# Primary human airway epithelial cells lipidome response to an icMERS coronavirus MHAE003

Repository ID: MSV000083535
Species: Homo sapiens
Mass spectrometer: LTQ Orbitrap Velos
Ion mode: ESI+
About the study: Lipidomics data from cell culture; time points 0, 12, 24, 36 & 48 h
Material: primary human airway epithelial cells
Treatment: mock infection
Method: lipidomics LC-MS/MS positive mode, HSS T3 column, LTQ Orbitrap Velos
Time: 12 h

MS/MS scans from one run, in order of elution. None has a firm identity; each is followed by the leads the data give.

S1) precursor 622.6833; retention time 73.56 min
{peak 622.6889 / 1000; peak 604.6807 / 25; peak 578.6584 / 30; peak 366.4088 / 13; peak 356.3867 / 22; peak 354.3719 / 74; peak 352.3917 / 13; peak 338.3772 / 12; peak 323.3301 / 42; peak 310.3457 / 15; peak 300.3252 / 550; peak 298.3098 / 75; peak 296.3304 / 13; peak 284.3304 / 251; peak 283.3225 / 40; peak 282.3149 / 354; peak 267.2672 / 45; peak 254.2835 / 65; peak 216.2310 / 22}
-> Tentative composition C42H88NO+.
Assigned peaks: 216.2310 C13H30NO+; 254.2835 C17H36N+; 267.2672 C18H35O+; 282.3149 C19H40N+; 284.3304 C19H42N+; 298.3098 C19H40NO+; 300.3252 C19H42NO+; 323.3301 C22H43O+; 354.3719 C23H48NO+; 578.6584 C40H84N+ (loss of C2H4O); 622.6889 precursor

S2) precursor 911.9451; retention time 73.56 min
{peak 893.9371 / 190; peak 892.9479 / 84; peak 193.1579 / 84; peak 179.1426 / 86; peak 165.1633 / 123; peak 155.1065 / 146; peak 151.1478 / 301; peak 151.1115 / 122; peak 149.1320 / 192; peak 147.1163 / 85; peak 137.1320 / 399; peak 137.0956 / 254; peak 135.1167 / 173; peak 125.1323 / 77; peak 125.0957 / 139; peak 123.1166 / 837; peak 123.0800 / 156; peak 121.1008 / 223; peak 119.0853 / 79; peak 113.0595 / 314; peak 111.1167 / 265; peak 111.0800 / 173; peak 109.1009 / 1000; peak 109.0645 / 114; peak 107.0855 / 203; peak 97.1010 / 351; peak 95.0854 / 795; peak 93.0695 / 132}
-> Mass differences fit H2O to 893.9371. Fragments with one fitting formula: 165.1633 C12H21+, 151.1478 C11H19+, 149.1320 C11H17+, 147.1163 C11H15+, 137.1320 C10H17+, 135.1167 C10H15+, 125.1323 C9H17+, 123.1166 C9H15+, 121.1008 C9H13+, 119.0853 C9H11+, 111.1167 C8H15+, 109.1009 C8H13+, 107.0855 C8H11+, 97.1010 C7H13+, 95.0854 C7H11+, 93.0695 C7H9+.

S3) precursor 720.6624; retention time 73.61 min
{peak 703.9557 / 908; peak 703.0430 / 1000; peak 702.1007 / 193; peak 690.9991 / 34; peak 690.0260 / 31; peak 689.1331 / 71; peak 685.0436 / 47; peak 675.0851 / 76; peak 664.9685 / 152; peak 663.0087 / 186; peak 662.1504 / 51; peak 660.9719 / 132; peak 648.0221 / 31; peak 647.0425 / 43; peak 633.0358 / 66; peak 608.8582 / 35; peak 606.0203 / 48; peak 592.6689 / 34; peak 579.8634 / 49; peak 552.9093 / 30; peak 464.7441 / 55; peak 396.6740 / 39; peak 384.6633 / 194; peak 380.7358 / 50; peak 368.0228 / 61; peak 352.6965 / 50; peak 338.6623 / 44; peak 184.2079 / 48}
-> Tentative composition C49H86NO2+. A better scan would help confirm this.

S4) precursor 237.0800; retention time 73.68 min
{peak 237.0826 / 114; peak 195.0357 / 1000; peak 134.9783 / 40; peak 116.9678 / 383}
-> Reads as calcium adduct ion (CaC8H21O3S+).

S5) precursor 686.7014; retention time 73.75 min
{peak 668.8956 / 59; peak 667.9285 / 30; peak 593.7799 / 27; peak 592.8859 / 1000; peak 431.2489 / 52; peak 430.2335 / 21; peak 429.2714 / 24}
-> Reads as inorganic or metal-containing ion.

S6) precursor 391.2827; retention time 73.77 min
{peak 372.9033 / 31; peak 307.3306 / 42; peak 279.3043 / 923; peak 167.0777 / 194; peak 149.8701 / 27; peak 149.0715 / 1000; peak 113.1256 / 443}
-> Tentative composition C24H39O4+. A better scan would help confirm this. Much of the strong signal is not assigned to this ion.

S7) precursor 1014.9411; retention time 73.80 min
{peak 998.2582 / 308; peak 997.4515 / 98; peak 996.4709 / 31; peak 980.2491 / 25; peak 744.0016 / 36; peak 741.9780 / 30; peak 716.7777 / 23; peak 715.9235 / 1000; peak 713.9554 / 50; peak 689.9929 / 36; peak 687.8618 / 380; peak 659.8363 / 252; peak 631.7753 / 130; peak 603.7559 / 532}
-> Tentative composition C65H124NO6+.

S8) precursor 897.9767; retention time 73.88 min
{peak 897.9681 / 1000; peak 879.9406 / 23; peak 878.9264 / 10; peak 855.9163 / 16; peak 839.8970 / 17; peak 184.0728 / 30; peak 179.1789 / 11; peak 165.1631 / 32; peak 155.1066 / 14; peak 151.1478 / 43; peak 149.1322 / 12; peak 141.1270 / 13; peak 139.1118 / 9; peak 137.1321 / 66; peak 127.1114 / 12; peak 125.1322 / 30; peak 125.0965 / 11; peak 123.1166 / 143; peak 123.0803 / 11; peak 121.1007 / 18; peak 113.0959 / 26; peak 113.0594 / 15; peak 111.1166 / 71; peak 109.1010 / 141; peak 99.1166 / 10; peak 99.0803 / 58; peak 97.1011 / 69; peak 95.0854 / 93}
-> Fragments with one fitting formula: 165.1631 C12H21+, 155.1066 C9H15O2+, 151.1478 C11H19+, 149.1322 C11H17+, 139.1118 C9H15O+, 137.1321 C10H17+, 125.1322 C9H17+, 125.0965 C8H13O+, 123.1166 C9H15+, 121.1007 C9H13+, 111.1166 C8H15+, 109.1010 C8H13+, 99.1166 C7H15+, 97.1011 C7H13+, 95.0854 C7H11+.

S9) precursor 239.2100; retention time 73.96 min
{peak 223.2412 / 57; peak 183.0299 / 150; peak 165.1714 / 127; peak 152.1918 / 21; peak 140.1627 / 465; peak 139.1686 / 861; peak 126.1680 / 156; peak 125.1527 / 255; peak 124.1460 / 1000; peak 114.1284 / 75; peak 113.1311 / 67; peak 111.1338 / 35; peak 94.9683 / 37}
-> Ion formula C14H27N2O+; adduct and structure open. A better scan would help confirm this. Much of the strong signal is not assigned to this ion.

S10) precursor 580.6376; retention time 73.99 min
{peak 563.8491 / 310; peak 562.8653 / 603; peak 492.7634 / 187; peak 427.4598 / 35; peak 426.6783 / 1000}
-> Tentative composition C39H82NO+. A better scan would help confirm this.

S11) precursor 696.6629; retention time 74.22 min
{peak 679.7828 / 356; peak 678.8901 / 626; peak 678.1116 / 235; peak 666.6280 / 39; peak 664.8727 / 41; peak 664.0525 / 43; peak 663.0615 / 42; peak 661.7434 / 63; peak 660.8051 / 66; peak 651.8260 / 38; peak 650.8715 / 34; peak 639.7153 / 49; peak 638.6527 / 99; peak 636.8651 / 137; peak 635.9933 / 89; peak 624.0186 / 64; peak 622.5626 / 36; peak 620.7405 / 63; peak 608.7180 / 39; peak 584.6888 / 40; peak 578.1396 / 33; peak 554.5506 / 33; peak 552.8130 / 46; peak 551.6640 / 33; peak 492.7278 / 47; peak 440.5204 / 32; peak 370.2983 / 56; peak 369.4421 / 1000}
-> Reads as inorganic or metal-containing ion.

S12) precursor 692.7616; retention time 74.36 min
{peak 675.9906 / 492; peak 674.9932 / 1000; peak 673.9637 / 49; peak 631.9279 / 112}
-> Reads as inorganic or metal-containing ion. A better scan would help confirm this.

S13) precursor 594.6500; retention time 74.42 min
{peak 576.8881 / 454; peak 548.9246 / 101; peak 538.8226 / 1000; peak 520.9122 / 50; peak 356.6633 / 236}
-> Reads as inorganic or metal-containing ion.

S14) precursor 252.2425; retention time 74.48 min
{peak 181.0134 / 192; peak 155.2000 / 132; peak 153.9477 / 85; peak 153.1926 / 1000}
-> Ion formula C15H30N3+; adduct and structure open. A better scan would help confirm this. Much of the strong signal is not assigned to this ion.

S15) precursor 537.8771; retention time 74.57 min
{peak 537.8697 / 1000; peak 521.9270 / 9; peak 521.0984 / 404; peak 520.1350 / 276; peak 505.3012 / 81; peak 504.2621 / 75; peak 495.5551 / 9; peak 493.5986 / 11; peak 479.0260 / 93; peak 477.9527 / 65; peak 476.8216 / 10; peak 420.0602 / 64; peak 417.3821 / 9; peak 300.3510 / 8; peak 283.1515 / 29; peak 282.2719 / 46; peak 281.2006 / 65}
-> Reads as inorganic or metal-containing ion. A better scan would help confirm this.

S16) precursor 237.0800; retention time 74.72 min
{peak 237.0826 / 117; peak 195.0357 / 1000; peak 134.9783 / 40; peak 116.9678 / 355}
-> Reads as calcium adduct ion (CaC8H21O3S+).

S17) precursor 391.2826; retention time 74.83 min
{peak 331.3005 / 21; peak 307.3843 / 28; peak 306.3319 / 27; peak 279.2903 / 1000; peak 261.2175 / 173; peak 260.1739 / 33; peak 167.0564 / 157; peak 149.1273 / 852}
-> Tentative composition C24H39O4+. A better scan would help confirm this. Much of the strong signal is not assigned to this ion.

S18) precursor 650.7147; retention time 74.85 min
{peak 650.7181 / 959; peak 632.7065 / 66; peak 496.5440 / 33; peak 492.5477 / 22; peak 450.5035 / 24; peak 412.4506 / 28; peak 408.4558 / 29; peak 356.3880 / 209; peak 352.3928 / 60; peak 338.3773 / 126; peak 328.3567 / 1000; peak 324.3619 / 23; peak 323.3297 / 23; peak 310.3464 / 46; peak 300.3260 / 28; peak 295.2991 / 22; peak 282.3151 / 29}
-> Tentative composition C44H92NO+.
Assigned peaks: 310.3464 C21H44N+; 328.3567 C21H46NO+; 338.3773 C23H48N+; 352.3928 C24H50N+; 356.3880 C23H50NO+; 632.7065 C44H90N+ (loss of H2O); 650.7181 precursor

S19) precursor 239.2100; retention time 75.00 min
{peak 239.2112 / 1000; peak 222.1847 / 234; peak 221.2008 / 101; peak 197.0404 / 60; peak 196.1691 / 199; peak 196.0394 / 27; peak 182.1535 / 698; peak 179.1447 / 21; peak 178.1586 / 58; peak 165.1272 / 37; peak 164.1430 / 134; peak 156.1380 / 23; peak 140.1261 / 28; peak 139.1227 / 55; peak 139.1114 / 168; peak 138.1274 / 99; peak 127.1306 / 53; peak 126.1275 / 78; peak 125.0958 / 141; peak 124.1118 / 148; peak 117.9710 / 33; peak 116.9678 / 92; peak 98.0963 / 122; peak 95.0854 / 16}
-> Ion C14H27N2O+, likely [M+H]+ of C14H26N2O; structure open.
Assigned peaks: 98.0963 C6H12N+ (loss of C8H15NO); 124.1118 C8H14N+ (loss of C6H13NO); 125.0958 C8H13O+ (loss of C6H14N2); 126.1275 C8H16N+ (loss of C6H11NO); 138.1274 C9H16N+ (loss of C5H11NO); 139.1114 C9H15O+ (loss of C5H12N2); 139.1227 C8H15N2+ (loss of C6H12O); 164.1430 C11H18N+ (loss of C3H9NO); 165.1272 C11H17O+ (loss of C3H10N2); 178.1586 C12H20N+ (loss of C2H7NO); 182.1535 C11H20NO+ (loss of C3H7N); 196.1691 C12H22NO+ (loss of C2H5N); 221.2008 C14H25N2+ (loss of H2O); 222.1847 C14H24NO+ (loss of NH3); 239.2112 precursor
